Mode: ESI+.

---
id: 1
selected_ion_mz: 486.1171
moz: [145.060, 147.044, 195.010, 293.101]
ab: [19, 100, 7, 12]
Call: C19H24N3O10S+; most likely C19H23N3O10S as [M+H]+. No structure assigned. Class: Carboxylic acids and derivatives. Confidence 0.77. tR 1.9 min.
Chance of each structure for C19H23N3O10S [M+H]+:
  NC(CCC(=O)NC(CSC(=Cc1ccc(O)c(O)c1)C(=O)O)C(=O)NCC(=O)O)C(=O)O (11%)
  something else (89%)
Peak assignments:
  145.060 C5H9N2O3+
  147.044 C9H7O2+
  195.010 C9H7O3S+
  293.101 C15H17O6+

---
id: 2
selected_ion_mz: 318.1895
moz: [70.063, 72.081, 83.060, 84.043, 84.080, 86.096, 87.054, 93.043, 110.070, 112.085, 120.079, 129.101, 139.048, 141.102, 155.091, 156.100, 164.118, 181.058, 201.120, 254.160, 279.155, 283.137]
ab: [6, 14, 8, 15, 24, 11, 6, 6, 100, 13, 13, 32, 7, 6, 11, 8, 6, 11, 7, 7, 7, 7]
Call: Best ion formula, uncertain: C15H28NO6+. The call may need more than this one scan. Some main peaks are unassigned, so the spectrum may be mixed. tR 2.4 min.

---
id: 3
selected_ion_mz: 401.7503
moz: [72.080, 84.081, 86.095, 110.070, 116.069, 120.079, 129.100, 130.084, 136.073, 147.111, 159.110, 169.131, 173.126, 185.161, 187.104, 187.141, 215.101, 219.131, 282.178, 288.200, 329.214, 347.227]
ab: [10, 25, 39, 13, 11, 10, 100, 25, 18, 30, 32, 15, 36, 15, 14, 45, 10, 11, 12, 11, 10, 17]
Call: Small ions: 147.111 C6H15N2O2+, 116.069 C5H10NO2+, 86.095 C5H12N+, 84.081 C5H10N+, 72.080 C4H10N+. Formula: undetermined. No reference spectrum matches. tR 2.7 min.

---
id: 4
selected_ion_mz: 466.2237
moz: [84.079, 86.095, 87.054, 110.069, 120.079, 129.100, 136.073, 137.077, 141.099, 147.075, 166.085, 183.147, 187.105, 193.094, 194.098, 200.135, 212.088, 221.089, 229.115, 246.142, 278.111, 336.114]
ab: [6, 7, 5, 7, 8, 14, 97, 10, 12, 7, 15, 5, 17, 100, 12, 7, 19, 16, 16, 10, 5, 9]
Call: Small ions: 147.075 C5H11N2O3+, 86.095 C5H12N+, 84.079 C5H10N+. Formula: undetermined. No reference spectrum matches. tR 2.8 min.

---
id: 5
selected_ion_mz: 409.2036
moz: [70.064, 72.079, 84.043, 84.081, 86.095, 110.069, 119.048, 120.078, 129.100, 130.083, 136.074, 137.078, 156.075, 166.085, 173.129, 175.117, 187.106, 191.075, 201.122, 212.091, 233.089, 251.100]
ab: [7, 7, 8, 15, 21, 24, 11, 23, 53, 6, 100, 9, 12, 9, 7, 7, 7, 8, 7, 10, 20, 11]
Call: Small ions: 86.095 C5H12N+, 84.081 C5H10N+, 72.079 C4H10N+, 70.064 C4H8N+. Formula: undetermined. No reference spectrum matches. tR 2.8 min.

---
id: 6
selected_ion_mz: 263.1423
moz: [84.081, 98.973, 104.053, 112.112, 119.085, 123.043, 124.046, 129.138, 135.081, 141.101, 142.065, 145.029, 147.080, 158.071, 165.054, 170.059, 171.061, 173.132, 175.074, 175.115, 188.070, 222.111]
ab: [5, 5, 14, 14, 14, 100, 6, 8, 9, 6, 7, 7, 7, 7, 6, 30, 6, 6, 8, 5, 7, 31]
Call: Small ions: 173.132 C13H17+, 135.081 C9H11O+, 129.138 C7H17N2+, 119.085 C9H11+, 112.112 C7H14N+, 84.081 C5H10N+. Formula: undetermined. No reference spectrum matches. tR 1.9 min.

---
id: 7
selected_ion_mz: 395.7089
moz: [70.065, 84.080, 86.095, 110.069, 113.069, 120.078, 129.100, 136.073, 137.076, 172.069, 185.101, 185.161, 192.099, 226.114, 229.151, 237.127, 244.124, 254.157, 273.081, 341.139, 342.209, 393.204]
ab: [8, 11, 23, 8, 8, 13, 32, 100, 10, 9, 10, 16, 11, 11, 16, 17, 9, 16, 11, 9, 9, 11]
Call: Small ions: 172.069 C6H10N3O3+, 86.095 C5H12N+, 84.080 C5H10N+, 70.065 C4H8N+. Formula: undetermined. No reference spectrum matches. tR 2.8 min.

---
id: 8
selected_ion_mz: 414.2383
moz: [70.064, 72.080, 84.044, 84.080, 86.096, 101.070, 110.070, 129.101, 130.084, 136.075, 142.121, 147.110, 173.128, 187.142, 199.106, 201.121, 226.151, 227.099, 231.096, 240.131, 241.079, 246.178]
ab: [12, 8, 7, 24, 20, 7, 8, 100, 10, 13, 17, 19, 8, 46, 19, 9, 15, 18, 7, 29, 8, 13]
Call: Small ions: 101.070 C4H9N2O+, 86.096 C5H12N+, 84.080 C5H10N+, 72.080 C4H10N+, 70.064 C4H8N+. Formula: undetermined. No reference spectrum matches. tR 2.5 min.

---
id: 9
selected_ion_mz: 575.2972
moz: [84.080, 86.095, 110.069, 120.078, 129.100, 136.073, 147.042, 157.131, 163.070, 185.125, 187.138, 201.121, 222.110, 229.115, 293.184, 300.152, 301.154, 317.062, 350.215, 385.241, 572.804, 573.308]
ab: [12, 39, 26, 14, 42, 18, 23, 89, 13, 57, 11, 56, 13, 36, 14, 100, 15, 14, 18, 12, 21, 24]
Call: C24H43N6O10+; most likely C24H42N6O10 as [M+H]+. No structure assigned. Class: Polypeptides. This scan alone may not settle the call. Confidence 0.90. tR 2.8 min.
Peak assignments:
  84.080 C5H10N+
  86.095 C5H12N+
  110.069 C5H8N3+
  163.070 C5H11N2O4+
  222.110 C12H16NO3+
  293.184 C16H25N2O3+
  317.062 C11H13N2O9+

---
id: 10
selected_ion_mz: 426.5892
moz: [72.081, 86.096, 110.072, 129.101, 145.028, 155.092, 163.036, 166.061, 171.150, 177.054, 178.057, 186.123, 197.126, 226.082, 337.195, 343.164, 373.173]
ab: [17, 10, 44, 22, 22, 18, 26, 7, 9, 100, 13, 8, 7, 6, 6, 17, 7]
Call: Small ions: 171.150 C9H19N2O+, 86.096 C5H12N+, 72.081 C4H10N+. Formula: undetermined. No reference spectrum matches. tR 2.2 min.

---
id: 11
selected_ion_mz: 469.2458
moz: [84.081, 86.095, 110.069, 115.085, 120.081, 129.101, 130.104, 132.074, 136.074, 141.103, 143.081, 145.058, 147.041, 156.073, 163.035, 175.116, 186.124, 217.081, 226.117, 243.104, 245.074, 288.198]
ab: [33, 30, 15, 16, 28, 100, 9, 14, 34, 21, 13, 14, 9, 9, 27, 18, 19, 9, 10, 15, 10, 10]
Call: Small ions: 141.103 C7H13N2O+, 115.085 C5H11N2O+, 86.095 C5H12N+, 84.081 C5H10N+. Formula: undetermined. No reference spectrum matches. tR 2.6 min.

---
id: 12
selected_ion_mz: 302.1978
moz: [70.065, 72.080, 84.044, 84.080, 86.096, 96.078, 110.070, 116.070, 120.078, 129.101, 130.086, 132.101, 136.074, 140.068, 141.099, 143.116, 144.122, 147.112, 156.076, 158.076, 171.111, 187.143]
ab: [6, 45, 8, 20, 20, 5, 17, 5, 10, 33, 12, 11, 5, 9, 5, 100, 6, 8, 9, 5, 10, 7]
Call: Small ions: 86.096 C5H12N+, 84.080 C5H10N+, 84.044 C4H6NO+, 72.080 C4H10N+, 70.065 C4H8N+. Formula: undetermined. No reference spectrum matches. tR 2.4 min.

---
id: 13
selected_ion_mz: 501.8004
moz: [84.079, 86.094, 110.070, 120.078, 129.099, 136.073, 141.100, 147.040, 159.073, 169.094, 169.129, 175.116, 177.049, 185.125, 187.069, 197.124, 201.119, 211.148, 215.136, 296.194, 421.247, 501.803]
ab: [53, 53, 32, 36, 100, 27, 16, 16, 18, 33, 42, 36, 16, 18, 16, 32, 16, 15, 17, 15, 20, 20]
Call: Small ions: 84.079 C5H10N+. Formula: undetermined. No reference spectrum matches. tR 2.9 min.

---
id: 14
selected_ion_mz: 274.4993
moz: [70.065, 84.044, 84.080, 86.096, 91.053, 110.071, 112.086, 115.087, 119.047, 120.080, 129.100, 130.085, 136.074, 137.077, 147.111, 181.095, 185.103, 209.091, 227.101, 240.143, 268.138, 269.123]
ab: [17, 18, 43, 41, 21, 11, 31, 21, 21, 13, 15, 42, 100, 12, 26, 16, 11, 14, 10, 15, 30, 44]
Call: Small ions: 70.065 C4H8N+. Formula: undetermined. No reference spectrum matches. tR 2.4 min.

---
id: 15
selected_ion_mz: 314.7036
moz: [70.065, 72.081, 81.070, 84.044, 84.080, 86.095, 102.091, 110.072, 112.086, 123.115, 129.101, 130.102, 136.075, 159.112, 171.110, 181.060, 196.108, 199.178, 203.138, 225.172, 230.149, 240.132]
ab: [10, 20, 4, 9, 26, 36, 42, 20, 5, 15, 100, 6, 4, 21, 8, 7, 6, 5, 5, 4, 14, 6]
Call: Small ions: 86.095 C5H12N+, 84.080 C5H10N+, 84.044 C4H6NO+, 72.081 C4H10N+, 70.065 C4H8N+. Formula: undetermined. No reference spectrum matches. tR 2.3 min.

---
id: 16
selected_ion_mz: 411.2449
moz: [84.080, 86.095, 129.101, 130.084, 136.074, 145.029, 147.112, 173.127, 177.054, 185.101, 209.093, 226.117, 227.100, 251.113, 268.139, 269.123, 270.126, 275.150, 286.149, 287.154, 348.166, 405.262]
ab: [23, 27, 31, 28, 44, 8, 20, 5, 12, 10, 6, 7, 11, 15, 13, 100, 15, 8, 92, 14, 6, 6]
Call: Small ions: 86.095 C5H12N+, 84.080 C5H10N+. Formula: undetermined. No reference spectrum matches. tR 2.4 min.

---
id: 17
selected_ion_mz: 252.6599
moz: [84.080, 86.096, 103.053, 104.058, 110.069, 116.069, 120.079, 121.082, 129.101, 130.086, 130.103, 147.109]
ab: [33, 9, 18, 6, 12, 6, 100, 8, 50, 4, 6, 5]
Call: Formula: undetermined. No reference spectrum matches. tR 2.6 min.

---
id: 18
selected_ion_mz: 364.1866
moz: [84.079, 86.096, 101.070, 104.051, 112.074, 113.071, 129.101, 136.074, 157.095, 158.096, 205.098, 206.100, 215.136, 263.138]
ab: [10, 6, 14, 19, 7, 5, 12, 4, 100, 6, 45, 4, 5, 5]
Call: Small ions: 113.071 C5H9N2O+, 101.070 C4H9N2O+, 86.096 C5H12N+. Formula: undetermined. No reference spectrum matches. tR 2.7 min.

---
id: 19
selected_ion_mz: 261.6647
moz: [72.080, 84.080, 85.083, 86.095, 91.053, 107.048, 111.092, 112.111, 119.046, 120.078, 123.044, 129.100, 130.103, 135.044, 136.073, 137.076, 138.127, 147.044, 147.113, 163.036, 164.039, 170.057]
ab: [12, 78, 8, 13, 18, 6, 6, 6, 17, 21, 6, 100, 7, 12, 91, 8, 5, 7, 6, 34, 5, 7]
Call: Formula: undetermined. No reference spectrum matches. tR 2.7 min.

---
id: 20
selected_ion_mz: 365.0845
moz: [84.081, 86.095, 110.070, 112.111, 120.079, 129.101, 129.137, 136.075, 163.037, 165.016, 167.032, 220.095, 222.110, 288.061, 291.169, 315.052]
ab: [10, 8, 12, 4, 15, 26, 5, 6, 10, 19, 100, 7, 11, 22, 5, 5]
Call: Small ions: 129.137 C7H17N2+, 86.095 C5H12N+, 84.081 C5H10N+. Formula: undetermined. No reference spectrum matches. tR 2.5 min.

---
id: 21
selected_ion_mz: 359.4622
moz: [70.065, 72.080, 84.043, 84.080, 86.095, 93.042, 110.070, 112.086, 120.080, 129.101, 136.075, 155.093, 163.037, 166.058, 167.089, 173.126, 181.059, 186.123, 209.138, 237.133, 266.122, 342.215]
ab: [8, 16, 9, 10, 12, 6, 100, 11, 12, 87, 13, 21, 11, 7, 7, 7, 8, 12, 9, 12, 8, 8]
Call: Small ions: 86.095 C5H12N+, 84.080 C5H10N+, 72.080 C4H10N+, 70.065 C4H8N+. Formula: undetermined. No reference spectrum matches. tR 2.6 min.

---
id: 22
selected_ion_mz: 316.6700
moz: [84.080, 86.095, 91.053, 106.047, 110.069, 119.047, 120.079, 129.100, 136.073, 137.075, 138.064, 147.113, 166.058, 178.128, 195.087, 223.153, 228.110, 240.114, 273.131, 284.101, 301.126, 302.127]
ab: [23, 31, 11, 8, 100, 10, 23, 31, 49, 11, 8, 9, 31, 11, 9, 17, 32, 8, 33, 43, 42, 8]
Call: Small ions: 86.095 C5H12N+, 84.080 C5H10N+. Formula: undetermined. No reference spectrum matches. tR 2.8 min.

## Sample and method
Organism or sample type: Solanum tuberosum
Instrument: maXis
Study design: Metabolite profiling of potato samples, probably covering several varieties or preparations with three replicates each. The runs include blanks and standard mixes.
Preparation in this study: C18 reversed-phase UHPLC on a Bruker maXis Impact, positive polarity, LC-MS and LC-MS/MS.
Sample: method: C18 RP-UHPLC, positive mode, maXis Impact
Project: Food potato 2018
